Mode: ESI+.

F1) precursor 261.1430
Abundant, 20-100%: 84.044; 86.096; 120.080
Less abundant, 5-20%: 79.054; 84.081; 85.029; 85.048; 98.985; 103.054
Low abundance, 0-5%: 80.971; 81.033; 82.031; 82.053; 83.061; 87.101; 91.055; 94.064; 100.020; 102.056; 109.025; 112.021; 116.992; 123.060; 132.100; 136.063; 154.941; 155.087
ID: Ion C11H21N2O5+, likely [M+H]+ of C11H20N2O5; structure open. Likely class: Carboxylic acids and derivatives. Confidence 0.79. Retention 0.9 min.
Candidates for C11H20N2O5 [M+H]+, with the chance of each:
  gamma-Glu-Ile, CCC(C)C(NC(=O)CCC(N)C(=O)O)C(=O)O: 0.05
  Glu-Leu, CC(C)CC(NC(=O)C(N)CCC(=O)O)C(=O)O: 0.04
  2-[[(4S)-4-amino-4-carboxybutanoyl]amino]hexanoic acid, CCCCC(NC(=O)CCC(N)C(=O)O)C(=O)O: 0.03
  not listed: 0.88
Assigned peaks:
  120.080 C8H10N+ loss of C3H11NO5
  103.054 C8H7+ loss of C3H14N2O5
  94.064 C6H8N+ loss of C5H13NO5
  91.055 C7H7+ loss of C4H14N2O5
  86.096 C5H12N+ loss of C6H9NO5
  85.029 C4H5O2+ loss of C7H16N2O3
  84.081 C5H10N+ loss of C6H11NO5
  84.044 C4H6NO+ loss of C7H15NO4
  79.054 C6H7+ loss of C5H14N2O5

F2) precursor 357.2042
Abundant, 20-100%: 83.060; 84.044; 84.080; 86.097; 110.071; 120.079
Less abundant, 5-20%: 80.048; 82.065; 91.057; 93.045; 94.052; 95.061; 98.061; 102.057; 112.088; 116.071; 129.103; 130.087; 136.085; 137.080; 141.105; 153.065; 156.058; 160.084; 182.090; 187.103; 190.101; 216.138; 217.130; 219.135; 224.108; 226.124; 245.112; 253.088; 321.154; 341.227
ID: Fragments with one fitting formula: 116.071 C5H10NO2+, 95.061 C5H7N2+, 86.097 C5H12N+, 84.080 C5H10N+. Retention 2.3 min.

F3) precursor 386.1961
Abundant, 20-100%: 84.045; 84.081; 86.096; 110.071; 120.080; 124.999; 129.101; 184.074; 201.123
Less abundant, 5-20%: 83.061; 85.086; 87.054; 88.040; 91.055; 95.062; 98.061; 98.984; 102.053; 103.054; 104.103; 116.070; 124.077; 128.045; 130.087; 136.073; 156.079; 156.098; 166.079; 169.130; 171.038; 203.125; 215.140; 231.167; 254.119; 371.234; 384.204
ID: Fragments with one fitting formula: 116.070 C5H10NO2+, 103.054 C8H7+, 98.061 C5H8NO+, 91.055 C7H7+, 88.040 C3H6NO2+, 87.054 C3H7N2O+, 86.096 C5H12N+, 84.081 C5H10N+, 84.045 C4H6NO+, 83.061 C4H7N2+. Retention 2.4 min.

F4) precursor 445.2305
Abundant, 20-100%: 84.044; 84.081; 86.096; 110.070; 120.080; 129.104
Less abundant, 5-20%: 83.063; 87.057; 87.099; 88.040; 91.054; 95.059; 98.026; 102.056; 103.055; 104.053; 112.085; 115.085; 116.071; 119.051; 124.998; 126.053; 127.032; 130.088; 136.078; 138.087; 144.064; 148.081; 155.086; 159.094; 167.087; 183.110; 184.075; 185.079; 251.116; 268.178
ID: Fragments with one fitting formula: 155.086 C12H11+, 130.088 C6H12NO2+, 129.104 C6H13N2O+, 116.071 C5H10NO2+, 115.085 C5H11N2O+, 103.055 C8H7+, 102.056 C4H8NO2+, 88.040 C3H6NO2+, 87.057 C3H7N2O+, 86.096 C5H12N+, 84.081 C5H10N+. Retention 2.4 min.

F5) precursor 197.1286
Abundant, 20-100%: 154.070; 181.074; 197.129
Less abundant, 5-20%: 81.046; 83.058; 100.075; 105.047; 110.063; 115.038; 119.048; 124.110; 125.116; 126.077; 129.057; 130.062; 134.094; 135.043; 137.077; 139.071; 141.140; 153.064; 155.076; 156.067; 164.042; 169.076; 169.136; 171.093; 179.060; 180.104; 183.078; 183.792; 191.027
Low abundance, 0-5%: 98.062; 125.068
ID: Ion formula probably C10H17N2O2+. Much of the strong signal is not assigned to this ion. Retention 2.4 min.

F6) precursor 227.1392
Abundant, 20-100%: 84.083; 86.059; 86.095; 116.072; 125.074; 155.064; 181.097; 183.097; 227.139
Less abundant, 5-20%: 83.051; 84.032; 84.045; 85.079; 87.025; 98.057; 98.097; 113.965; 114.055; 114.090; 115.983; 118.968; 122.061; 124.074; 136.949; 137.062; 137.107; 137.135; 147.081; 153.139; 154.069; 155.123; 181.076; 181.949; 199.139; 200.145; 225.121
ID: Ion formula probably C11H19N2O3+. Confidence 0.55. Retention 2.4 min.
Assigned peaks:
  227.139 C11H19N2O3+ (precursor)
  181.097 C9H13N2O2+ loss of C2H6O
  153.139 C9H17N2+ loss of C2H2O3
  147.081 C10H11O+ loss of CH8N2O2
  137.107 C8H13N2+ loss of C3H6O3
  122.061 C7H8NO+ loss of C4H11NO2
  116.072 C5H10NO2+ loss of C6H9NO
  114.055 C5H8NO2+ loss of C6H11NO
  98.097 C6H12N+ loss of C5H7NO3
  86.095 C5H12N+ loss of C6H7NO3
  86.059 C4H8NO+ loss of C7H11NO2
  84.045 C4H6NO+ loss of C7H13NO2

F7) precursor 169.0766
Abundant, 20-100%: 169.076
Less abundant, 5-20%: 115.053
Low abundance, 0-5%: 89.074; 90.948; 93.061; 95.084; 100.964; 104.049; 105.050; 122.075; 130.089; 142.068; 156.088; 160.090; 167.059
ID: Ion formula probably C11H9N2+. This spectrum alone may not be enough to confirm it. Confidence 0.53. Retention 2.4 min.
Candidates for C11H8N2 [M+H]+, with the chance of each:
  Norharman, c1ccc2c(c1)[nH]c1cnccc12: 0.28
  not listed: 0.72
Assigned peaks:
  169.076 C11H9N2+ (precursor)
  115.053 C9H7+ loss of C2H2N2
  104.049 C7H6N+ loss of C4H3N

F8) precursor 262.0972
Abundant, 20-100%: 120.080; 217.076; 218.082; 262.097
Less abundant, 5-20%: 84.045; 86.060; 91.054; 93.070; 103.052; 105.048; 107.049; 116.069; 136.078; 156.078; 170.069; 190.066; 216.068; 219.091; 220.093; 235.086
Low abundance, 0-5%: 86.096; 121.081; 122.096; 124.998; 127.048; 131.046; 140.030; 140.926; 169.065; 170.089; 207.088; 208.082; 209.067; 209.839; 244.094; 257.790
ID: Ion formula probably C16H12N3O+. Confidence 0.53. Retention 2.5 min.
Assigned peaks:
  262.097 C16H12N3O+ (precursor)
  235.086 C15H11N2O+ loss of HCN
  219.091 C15H11N2+ loss of HNCO
  217.076 C15H9N2+ loss of CH3NO
  190.066 C14H8N+ loss of C2H4N2O
  169.065 C12H9O+ loss of C4H3N3
  107.049 C7H7O+ loss of C9H5N3
  91.054 C7H7+ loss of C9H5N3O
  84.045 C4H6NO+ loss of C12H6N2

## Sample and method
The study covers: Mus musculus, Trypanosoma cruzi
Instrument: maXis
Study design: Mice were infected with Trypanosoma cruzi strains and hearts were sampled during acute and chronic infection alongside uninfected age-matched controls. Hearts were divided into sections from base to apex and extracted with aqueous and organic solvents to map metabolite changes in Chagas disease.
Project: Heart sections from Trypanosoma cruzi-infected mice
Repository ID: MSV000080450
